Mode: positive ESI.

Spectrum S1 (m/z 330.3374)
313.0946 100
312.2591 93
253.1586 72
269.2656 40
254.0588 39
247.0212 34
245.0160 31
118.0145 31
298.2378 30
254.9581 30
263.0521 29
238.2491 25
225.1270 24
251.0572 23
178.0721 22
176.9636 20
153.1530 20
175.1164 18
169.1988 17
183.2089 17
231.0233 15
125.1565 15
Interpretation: Ion formula probably C20H44NO2+. Much of the strong signal is not assigned to this ion. Retention time: 0.8 min.

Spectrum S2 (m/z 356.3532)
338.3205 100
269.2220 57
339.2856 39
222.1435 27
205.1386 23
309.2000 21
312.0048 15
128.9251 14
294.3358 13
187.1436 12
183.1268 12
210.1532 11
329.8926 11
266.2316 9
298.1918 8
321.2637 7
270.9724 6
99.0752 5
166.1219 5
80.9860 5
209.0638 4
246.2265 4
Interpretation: Ion formula C22H46NO2+; adduct and structure open. A better scan would help confirm this. Much of the strong signal is not assigned to this ion. Retention time: 0.9 min.

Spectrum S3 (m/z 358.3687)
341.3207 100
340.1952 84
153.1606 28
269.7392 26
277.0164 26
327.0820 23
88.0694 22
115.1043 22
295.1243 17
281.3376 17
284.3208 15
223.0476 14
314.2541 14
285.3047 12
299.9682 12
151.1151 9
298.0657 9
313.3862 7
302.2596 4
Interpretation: Ion formula probably C22H48NO2+. A better scan would help confirm this. Much of the strong signal is not assigned to this ion. Retention time: 1.0 min.

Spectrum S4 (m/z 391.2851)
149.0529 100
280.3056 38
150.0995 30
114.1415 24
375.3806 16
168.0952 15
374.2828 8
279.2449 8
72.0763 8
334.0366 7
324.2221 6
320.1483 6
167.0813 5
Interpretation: Ion formula probably C24H39O4+. A better scan would help confirm this. Much of the strong signal is not assigned to this ion. Retention time: 1.1 min.

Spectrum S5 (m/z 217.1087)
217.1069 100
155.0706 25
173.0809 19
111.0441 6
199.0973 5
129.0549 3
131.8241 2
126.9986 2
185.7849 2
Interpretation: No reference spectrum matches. No confident formula. Mass differences fit H2O to 199.0973. By mass alone: 173.0809 C8H13O4+, 155.0706 C8H11O3+, 129.0549 C6H9O3+, 111.0441 C6H7O2+. Retention time: 1.2 min.

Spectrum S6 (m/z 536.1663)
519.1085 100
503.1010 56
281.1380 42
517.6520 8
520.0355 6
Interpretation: Likely siloxane background ion. A better scan would help confirm this. Retention time: 1.2 min.

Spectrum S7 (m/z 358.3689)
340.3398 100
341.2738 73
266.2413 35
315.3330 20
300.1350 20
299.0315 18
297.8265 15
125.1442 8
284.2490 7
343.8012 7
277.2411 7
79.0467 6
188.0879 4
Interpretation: Ion formula probably C22H48NO2+. A better scan would help confirm this. Much of the strong signal is not assigned to this ion. Retention time: 1.3 min.

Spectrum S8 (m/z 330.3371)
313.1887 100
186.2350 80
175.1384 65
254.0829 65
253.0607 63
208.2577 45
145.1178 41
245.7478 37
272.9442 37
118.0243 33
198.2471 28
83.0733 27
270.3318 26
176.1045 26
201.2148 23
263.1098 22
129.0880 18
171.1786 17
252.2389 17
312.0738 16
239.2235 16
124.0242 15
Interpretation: Ion formula probably C20H44NO2+. Much of the strong signal is not assigned to this ion. Retention time: 1.4 min.

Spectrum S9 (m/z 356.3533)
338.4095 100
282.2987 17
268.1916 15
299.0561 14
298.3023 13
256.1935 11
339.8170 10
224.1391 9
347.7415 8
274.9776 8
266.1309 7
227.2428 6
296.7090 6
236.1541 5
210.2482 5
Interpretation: Ion formula C22H46NO2+; adduct and structure open. A better scan would help confirm this. Much of the strong signal is not assigned to this ion. Retention time: 1.5 min.

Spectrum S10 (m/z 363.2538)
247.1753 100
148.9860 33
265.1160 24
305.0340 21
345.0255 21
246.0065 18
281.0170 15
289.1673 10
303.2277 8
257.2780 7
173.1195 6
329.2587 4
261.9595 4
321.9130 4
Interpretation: Ion formula probably C22H35O4+. A better scan would help confirm this. Much of the strong signal is not assigned to this ion. Retention time: 1.5 min.

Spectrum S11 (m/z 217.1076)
217.1069 100 C10H17O5+ (precursor)
155.0706 43 C8H11O3+ (C2H6O2 lost)
173.0809 32 C8H13O4+ (C2H4O lost)
111.0442 12 C6H7O2+ (C4H10O3 lost)
199.0969 6 C10H15O4+ (H2O lost)
178.1674 3
211.8637 2
120.1394 2
129.0547 2 C6H9O3+ (C4H8O2 lost)
114.0299 2
113.9440 2
116.1333 2
101.0596 2 C5H9O2+ (C5H8O3 lost)
Interpretation: Ion formula probably C10H17O5+. This spectrum alone may not be enough to confirm it. Retention time: 1.5 min.
Candidates, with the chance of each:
bis(2-hydroxyethyl) hexanedioate, O=C(CCCCC(=O)OCCO)OCCO as [M+H-H2O]+, p=0.09
Lactone G (AA-DEG), O=C1CCCCC(=O)OCCOCCO1 as [M+H]+, p=0.09
6-[2-(2-hydroxyethoxy)ethoxy]-6-oxohexanoic acid, O=C(O)CCCCC(=O)OCCOCCO as [M+H-H2O]+, p=0.06
something else, p=0.76

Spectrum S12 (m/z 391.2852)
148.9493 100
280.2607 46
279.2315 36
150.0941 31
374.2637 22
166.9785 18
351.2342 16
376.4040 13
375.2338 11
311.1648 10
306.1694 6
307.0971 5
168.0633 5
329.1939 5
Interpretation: Ion formula probably C24H39O4+. A better scan would help confirm this. Much of the strong signal is not assigned to this ion. Retention time: 1.9 min.

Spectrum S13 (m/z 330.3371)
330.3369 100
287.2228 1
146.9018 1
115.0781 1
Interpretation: Ion formula probably C20H44NO2+. Retention time: 1.9 min.

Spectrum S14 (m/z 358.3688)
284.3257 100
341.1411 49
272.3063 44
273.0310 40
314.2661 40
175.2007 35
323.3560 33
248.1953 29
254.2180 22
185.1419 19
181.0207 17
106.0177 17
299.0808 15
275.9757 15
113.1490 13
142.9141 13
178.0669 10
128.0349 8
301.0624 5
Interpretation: Ion formula probably C22H48NO2+. A better scan would help confirm this. Much of the strong signal is not assigned to this ion. Retention time: 2.0 min.

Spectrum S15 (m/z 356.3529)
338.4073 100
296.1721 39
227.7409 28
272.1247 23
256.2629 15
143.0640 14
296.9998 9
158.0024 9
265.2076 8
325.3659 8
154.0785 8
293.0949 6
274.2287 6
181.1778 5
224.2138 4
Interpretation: Ion formula probably C22H46NO2+. Much of the strong signal is not assigned to this ion. Retention time: 2.0 min.

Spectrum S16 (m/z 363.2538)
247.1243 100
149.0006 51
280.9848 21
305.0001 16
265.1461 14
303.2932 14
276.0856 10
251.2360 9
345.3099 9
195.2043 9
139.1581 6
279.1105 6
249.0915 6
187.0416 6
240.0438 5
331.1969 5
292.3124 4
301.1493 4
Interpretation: Ion formula probably C22H35O4+. A better scan would help confirm this. Much of the strong signal is not assigned to this ion. Retention time: 2.0 min.

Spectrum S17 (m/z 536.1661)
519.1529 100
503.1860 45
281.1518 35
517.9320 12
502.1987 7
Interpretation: Likely siloxane background ion. A better scan would help confirm this. Retention time: 2.1 min.

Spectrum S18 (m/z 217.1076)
217.1072 100 C10H17O5+ (precursor)
173.0812 26 C8H13O4+ (C2H4O lost)
155.0708 21 C8H11O3+ (C2H6O2 lost)
111.0441 6 C6H7O2+ (C4H10O3 lost)
199.0971 4 C10H15O4+ (H2O lost)
101.0600 2 C5H9O2+ (C5H8O3 lost)
203.9106 2
181.0167 2
184.9508 2
194.8829 2
Interpretation: Ion formula probably C10H17O5+. This spectrum alone may not be enough to confirm it. Retention time: 2.1 min.
Candidates, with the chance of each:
bis(2-hydroxyethyl) hexanedioate, O=C(CCCCC(=O)OCCO)OCCO as [M+H-H2O]+, p=0.09
Lactone G (AA-DEG), O=C1CCCCC(=O)OCCOCCO1 as [M+H]+, p=0.09
6-[2-(2-hydroxyethoxy)ethoxy]-6-oxohexanoic acid, O=C(O)CCCCC(=O)OCCOCCO as [M+H-H2O]+, p=0.06
something else, p=0.76

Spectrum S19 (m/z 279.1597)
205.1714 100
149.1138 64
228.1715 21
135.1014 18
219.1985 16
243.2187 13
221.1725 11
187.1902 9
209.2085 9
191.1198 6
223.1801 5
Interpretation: Ion formula probably C16H23O4+. A better scan would help confirm this. Much of the strong signal is not assigned to this ion. Retention time: 2.1 min.

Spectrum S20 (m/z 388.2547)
133.0862 100 C6H13O3+ (*CCOCCOCCO)
177.1127 28 C8H17O4+ (*CCOCCOCCOCCO)
371.2283 21 C16H35O9+ (NH3 lost)
327.2036 8
221.1384 5
Interpretation: Likely Octaethylene glycol, OCCOCCOCCOCCOCCOCCOCCOCCO (C16H34O9, [M+NH4]+). A better scan would help confirm this. Retention time: 2.3 min.
Candidates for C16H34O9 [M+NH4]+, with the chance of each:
Octaethylene glycol, OCCOCCOCCOCCOCCOCCOCCOCCO, p=0.73
something else, p=0.27

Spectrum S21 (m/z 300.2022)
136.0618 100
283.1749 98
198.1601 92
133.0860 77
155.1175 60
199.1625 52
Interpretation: Ion formula C12H30NO7+; adduct and structure open. A better scan would help confirm this. Retention time: 2.4 min.

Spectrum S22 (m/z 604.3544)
133.0860 100 C6H13O3+
111.0443 37 C6H7O2+
99.0439 31 C5H7O2+
155.0704 28 C8H11O3+
177.1121 25 C8H17O4+
215.1287 15 C11H19O4+
173.0808 14 C8H13O4+
131.0706 10 C6H11O3+
125.0598 9 C7H9O2+
199.0973 9 C10H15O4+
115.0560 9
217.1061 9
159.0820 9
113.0597 6 C6H9O2+
324.0074 6
317.7670 6
402.0319 6
129.0555 6 C6H9O3+
117.0540 6 C5H9O3+
382.8939 6
245.8165 6
261.1340 5 C12H21O6+
Interpretation: C26H54NO14+; most likely C26H50O14 as [M+NH4]+. No structure assigned. Retention time: 2.4 min.

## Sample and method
Species: Homo sapiens
Acquired on: LTQ Orbitrap Velos
Run details: time: 48 h; material: cells; treatment: viral protein NSP1 plasmid; strain: HEK293T
Dataset: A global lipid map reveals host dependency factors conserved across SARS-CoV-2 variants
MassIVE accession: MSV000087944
